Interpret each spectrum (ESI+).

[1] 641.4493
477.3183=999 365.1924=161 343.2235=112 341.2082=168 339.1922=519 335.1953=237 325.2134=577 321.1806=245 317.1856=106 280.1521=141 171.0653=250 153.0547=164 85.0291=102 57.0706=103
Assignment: Low-mass fragments fit 85.0291 C4H5O2+, 57.0706 C4H9+. tR 9.1 min.

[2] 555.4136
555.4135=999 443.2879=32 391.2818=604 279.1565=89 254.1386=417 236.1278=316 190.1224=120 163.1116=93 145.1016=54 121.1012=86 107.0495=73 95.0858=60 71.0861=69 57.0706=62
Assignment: Low-mass fragments fit 145.1016 C11H13+, 121.1012 C9H13+, 107.0495 C7H7O+, 95.0858 C7H11+, 71.0861 C5H11+, 57.0706 C4H9+. Candidate ion formulas, none certain: C27H60N2O7P+ (score 0.09, explains 97%). tR 9.2 min.

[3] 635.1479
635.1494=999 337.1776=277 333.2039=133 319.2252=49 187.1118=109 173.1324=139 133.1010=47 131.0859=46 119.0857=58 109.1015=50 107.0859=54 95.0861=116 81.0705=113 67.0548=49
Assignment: Low-mass fragments fit 173.1324 C13H17+, 133.1010 C10H13+, 131.0859 C10H11+, 119.0857 C9H11+, 109.1015 C8H13+, 107.0859 C8H11+, 95.0861 C7H11+, 81.0705 C6H9+, 67.0548 C5H7+. tR 9.0 min.

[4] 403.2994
403.2990=999 [C29H39O+ (precursor)] 361.2517=154 [C26H33O+] 199.1481=49 [C15H19+] 197.1325=87 [C15H17+] 187.1118=271 [C13H15O+] 147.0804=91 [C10H11O+] 145.1011=128 [C11H13+] 145.0645=47 [C10H9O+] 143.0855=71 [C11H11+] 133.1012=362 [C10H13+] 131.0854=76 [C10H11+] 117.0700=100 [C9H9+] 105.0702=147 [C8H9+] 91.0546=106 [C7H7+]
Assignment: Tentative composition C29H39O+. tR 9.1 min.

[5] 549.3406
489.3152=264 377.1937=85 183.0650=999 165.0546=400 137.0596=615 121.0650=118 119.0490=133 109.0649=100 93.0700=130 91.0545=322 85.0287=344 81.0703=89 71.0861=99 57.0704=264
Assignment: Low-mass fragments fit 121.0650 C8H9O+, 109.0649 C7H9O+, 93.0700 C7H9+, 91.0545 C7H7+, 85.0287 C4H5O2+, 81.0703 C6H9+, 71.0861 C5H11+, 57.0704 C4H9+. Commonly read as 91.0545 (benzyl or tropylium), though other structures fit. tR 8.9 min.

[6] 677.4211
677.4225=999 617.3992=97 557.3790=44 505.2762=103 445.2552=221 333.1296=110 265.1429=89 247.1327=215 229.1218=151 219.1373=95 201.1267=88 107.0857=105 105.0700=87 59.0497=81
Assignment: Mass differences fit C2H4O2 to 617.3992. Low-mass fragments fit 107.0857 C8H11+, 105.0700 C8H9+, 59.0497 C3H7O+. tR 8.9 min.

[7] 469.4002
228.1225=999 [C11H18NO4+] 210.1121=998 [C11H16NO3+] 182.1177=250 [C10H16NO2+] 136.1120=802 [C9H14N+] 121.1014=270 [C9H13+] 109.1012=319 [C8H13+] 97.1015=321 [C7H13+] 95.0859=509 [C7H11+] 83.0861=345 [C6H11+] 81.0704=371 [C6H9+] 71.0861=695 [C5H11+] 69.0704=649 [C5H9+] 57.0706=808 [C4H9+] 55.0550=509 [C4H7+]
Assignment: Tentative composition C27H53N2O4+. tR 9.1 min.

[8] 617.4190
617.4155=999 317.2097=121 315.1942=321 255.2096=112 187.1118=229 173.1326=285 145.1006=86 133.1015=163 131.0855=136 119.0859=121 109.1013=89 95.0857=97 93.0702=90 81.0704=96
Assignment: Low-mass fragments fit 173.1326 C13H17+, 133.1015 C10H13+, 131.0855 C10H11+, 119.0859 C9H11+, 109.1013 C8H13+, 95.0857 C7H11+, 93.0702 C7H9+, 81.0704 C6H9+. tR 9.0 min.

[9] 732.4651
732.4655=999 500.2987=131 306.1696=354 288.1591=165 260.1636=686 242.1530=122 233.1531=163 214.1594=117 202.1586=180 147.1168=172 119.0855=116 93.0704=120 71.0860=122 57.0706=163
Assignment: Low-mass fragments fit 147.1168 C11H15+, 119.0855 C9H11+, 93.0704 C7H9+, 71.0860 C5H11+, 57.0706 C4H9+. Candidate ion formulas, none certain: C39H67NNaO10+ (score 0.22, explains 100%). tR 9.0 min.

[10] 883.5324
883.5309=999 [C52H76NaO10+ (precursor)] 850.9918=15 605.3466=22 557.2614=15 261.0677=14 219.1742=633 [C15H23O+] 203.1428=111 [C14H19O+] 163.1113=137 [C11H15O+] 133.1018=18 83.0497=30 [C5H7O+]
Assignment: Tentative composition C52H76NaO10+. Another ion of the same compound would help confirm this. tR 8.9 min.

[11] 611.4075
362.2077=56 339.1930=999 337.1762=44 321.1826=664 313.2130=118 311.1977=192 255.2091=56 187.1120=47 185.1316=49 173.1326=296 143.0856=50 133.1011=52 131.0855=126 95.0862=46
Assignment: Low-mass fragments fit 173.1326 C13H17+, 143.0856 C11H11+, 133.1011 C10H13+, 131.0855 C10H11+. tR 9.2 min.

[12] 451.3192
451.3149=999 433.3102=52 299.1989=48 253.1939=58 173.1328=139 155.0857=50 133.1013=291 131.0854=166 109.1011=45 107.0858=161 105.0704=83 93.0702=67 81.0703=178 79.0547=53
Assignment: Mass differences fit H2O to 433.3102. Candidate ion formulas, none certain: C30H43O3+ (score 0.72, explains 85%). Assuming C30H43O3+: main product ions: 433.3102 C30H41O2+, 173.1328 C13H17+, 155.0857 C12H11+, 133.1013 C10H13+, 131.0854 C10H11+, 109.1011 C8H13+, 107.0858 C8H11+, 105.0704 C8H9+, 93.0702 C7H9+, 81.0703 C6H9+, 79.0547 C6H7+. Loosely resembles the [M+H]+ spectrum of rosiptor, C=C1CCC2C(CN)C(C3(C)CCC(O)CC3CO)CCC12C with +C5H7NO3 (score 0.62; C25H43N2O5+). tR 9.3 min.

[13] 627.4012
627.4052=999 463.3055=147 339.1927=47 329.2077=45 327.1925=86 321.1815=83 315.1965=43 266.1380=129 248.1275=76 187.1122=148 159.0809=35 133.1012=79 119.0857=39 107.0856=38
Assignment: Low-mass fragments fit 133.1012 C10H13+, 119.0857 C9H11+, 107.0856 C8H11+. Candidate ion formulas, none certain: C36H55N2O7+ (score 0.11, explains 100%). tR 9.0 min.

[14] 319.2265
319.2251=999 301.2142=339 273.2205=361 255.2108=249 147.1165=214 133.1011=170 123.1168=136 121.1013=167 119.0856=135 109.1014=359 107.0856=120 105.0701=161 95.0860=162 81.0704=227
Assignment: Mass differences fit CH2O2 to 273.2205, CH2O2 + H2O to 255.2108. Low-mass fragments fit 147.1165 C11H15+, 133.1011 C10H13+, 123.1168 C9H15+, 121.1013 C9H13+, 119.0856 C9H11+, 109.1014 C8H13+, 107.0856 C8H11+, 105.0701 C8H9+, 95.0860 C7H11+, 81.0704 C6H9+. tR 9.1 min.

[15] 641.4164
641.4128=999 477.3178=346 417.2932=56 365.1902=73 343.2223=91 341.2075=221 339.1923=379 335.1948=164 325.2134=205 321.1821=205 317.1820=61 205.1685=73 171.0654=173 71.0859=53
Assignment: Low-mass fragments fit 71.0859 C5H11+. tR 9.3 min.

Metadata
MS platform: Q Exactive Plus
Study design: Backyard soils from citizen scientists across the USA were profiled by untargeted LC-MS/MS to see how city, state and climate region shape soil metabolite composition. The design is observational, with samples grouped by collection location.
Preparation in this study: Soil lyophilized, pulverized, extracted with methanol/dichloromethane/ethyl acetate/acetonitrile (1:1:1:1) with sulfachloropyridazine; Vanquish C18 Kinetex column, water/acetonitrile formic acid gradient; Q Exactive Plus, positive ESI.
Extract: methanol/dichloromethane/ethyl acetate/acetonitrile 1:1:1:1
State: OK
Setting: city: Norman
Material: backyard soil
Method: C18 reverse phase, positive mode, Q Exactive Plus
Title: Universtiy of Oklahoma USA soils 2019
